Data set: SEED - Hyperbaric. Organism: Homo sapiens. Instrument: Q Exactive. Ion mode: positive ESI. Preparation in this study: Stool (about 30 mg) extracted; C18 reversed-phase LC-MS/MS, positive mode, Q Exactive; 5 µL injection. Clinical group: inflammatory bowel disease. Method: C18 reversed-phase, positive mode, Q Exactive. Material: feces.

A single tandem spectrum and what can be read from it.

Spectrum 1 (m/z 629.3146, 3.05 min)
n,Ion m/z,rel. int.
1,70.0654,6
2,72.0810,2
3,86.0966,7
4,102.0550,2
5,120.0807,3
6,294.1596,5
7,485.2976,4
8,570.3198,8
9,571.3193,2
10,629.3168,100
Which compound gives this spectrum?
Fragments with one fitting formula: 120.0807 C8H10N+, 102.0550 C4H8NO2+, 86.0966 C5H12N+, 72.0810 C4H10N+, 70.0654 C4H8N+. Commonly read as 120.0807 (phenylalanine immonium), 86.0966 (leucine or isoleucine immonium), 70.0654 (proline immonium), though other structures fit.
